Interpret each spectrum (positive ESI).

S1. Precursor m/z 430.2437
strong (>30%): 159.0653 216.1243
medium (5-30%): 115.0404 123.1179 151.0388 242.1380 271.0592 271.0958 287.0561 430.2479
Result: Best ion formula, uncertain: C21H36NO8+. The call may need more than this one scan. (p = 0.61). Elutes at 3.5 min.
Peak assignments: 430.2479 = C21H36NO8+ precursor; 216.1243 = C10H18NO4+; 159.0653 = C7H11O4+; 123.1179 = C9H15+; 115.0404 = C5H7O3+

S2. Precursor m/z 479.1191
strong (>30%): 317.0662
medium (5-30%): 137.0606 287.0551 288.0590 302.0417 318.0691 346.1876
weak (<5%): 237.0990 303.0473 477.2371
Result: Composition C22H23O12+; not identified further. This scan alone may not settle the call. (p = 0.98). Elutes at 3.6 min.
Peak assignments: 317.0662 = C16H13O7+; 137.0606 = C8H9O2+

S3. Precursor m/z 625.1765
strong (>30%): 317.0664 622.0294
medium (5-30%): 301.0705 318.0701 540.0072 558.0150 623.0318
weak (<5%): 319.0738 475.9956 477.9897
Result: Composition C28H33O16+; not identified further. Elutes at 3.6 min.

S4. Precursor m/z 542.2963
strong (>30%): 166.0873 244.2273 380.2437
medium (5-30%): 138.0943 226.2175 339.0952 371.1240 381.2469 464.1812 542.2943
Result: Best ion formula, uncertain: C27H44NO10+. (p = 0.54). Elutes at 3.6 min.
Peak assignments: 542.2943 = C27H44NO10+ precursor; 371.1240 = C16H21NO9+•; 226.2175 = C14H28NO+; 166.0873 = C9H12NO2+

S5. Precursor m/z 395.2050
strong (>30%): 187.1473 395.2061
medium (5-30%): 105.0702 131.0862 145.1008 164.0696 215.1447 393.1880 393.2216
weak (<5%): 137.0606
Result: Composition C19H32NaO7+; not identified further. This ion alone may not settle the call. Elutes at 3.7 min.

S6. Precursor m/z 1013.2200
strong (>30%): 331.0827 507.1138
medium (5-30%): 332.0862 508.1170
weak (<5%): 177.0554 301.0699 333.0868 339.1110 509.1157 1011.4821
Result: Composition C46H45O26+; not identified further. Elutes at 3.8 min.

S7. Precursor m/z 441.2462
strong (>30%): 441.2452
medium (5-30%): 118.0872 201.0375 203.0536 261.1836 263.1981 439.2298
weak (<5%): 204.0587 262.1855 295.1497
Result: Precursor loses C6H12O6 to 261.1836. Small ions: 118.0872 C5H12NO2+. Elutes at 3.8 min.

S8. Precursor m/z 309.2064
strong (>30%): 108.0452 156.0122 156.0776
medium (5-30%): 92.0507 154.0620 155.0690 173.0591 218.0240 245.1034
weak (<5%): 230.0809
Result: Best ion formula, uncertain: C18H29O4+. This ion alone may not settle the call. Elutes at 3.9 min.

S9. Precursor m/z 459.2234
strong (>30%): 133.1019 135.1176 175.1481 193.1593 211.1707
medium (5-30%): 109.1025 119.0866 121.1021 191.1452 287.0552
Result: Composition C22H35O10+; not identified further. (p = 1.00). Elutes at 3.9 min.
Peak assignments: 211.1707 = C13H23O2+; 193.1593 = C13H21O+; 135.1176 = C10H15+; 133.1019 = C10H13+; 121.1021 = C9H13+; 119.0866 = C9H11+; 109.1025 = C8H13+

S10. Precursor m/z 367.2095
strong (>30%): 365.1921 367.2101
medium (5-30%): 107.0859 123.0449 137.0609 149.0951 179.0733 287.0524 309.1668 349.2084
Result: Best ion formula, uncertain: C18H32NaO6+. This scan alone may not settle the call. Elutes at 3.9 min.

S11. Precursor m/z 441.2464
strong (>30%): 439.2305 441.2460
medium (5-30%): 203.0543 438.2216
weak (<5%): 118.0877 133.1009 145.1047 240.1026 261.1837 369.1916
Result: Best ion formula, uncertain: C21H38NaO8+. This scan alone may not settle the call. Elutes at 3.9 min.

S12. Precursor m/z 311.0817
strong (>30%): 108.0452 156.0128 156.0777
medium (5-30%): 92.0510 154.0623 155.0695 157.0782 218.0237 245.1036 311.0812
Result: Likely Sulfadimethoxine, COc1cc(NS(=O)(=O)c2ccc(N)cc2)nc(OC)n1 (C12H14N4O4S, [M+H]+). (p = 0.76). Elutes at 4.0 min.
Peak assignments: 311.0812 = C12H15N4O4S+ precursor; 218.0237 = C6H8N3O4S+ loss of C6H7N; 156.0777 = C6H10N3O2+; 156.0128 = C6H6NO2S+; 154.0623 = C6H8N3O2+; 108.0452 = C6H6NO+; 92.0510 = C6H6N+
Candidates for C12H14N4O4S [M+H]+, with the chance of each: Sulfadimethoxine, COc1cc(NS(=O)(=O)c2ccc(N)cc2)nc(OC)n1, p=76%; sulphamoprine, COc1cc(OC)nc(NS(=O)(=O)c2ccc(N)cc2)n1, p=9%; Sulfadoxine, COc1ncnc(NS(=O)(=O)c2ccc(N)cc2)c1OC, p=5%; not listed, p=10%

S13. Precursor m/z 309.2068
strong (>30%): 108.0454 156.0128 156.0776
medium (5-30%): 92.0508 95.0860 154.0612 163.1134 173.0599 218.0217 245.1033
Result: Best ion formula, uncertain: C18H29O4+. This scan alone may not settle the call. Much of the strong signal is not assigned to this ion. Elutes at 4.1 min.

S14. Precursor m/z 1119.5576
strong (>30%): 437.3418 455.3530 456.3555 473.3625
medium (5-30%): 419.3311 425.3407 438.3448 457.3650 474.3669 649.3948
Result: Composition C54H87O24+; not identified further. This scan alone may not settle the call. Elutes at 4.1 min.

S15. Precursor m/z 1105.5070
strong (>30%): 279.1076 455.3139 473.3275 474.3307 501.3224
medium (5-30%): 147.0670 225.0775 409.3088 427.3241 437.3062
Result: [M+H]+ of C52H80O25; a weak lead is CC1OC(OC2C(OC(=O)C34CCC(C)(C)CC3C3=CCC5C6(C)CC(O)C(OC7OC(C(=O)O)C(O)C(O)C7O)C(C)(C(=O)O)C6CCC5(C)C3(C)CC4O)OCC(O)C2O)C(O)C(O)C1OC1OCC(O)C(O)C1O or something close to it. (p = 0.52). Elutes at 4.2 min.
Peak assignments: 501.3224 = C30H45O6+; 473.3275 = C29H45O5+; 437.3062 = C29H41O3+; 427.3241 = C28H43O3+; 225.0775 = C11H13O5+; 147.0670 = C6H11O4+
Candidates for C52H80O25 [M+H]+, with the chance of each: CC1OC(OC2C(OC(=O)C34CCC(C)(C)CC3C3=CCC5C6(C)CC(O)C(OC7OC(C(=O)O)C(O)C(O)C7O)C(C)(C(=O)O)C6CCC5(C)C3(C)CC4O)OCC(O)C2O)C(O)C(O)C1OC1OCC(O)C(O)C1O, p=26%; CC1OC(OC2COC(OC3C(OC(=O)C45CCC(C)(C)CC4C4=CCC6C7(C)CC(O)C(OC8OC(C(=O)O)C(O)C(O)C8O)C(C)(C(=O)O)C7CCC6(C)C4(C)CC5O)OCC(O)C3O)C(O)C2O)C(O)C(O)C1O, p=6%; not listed, p=68%

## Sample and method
Sample origin: Ceratotherium simum simum
Instrument: maXis
Study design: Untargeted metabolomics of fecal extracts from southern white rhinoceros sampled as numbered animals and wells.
Sample: method: C18 RP-UHPLC, positive mode, Bruker maXis Impact; material: feces; extract: methanol
Project: SD Zoo - TheWilds - Maxis
Keywords: Rhino, fecal
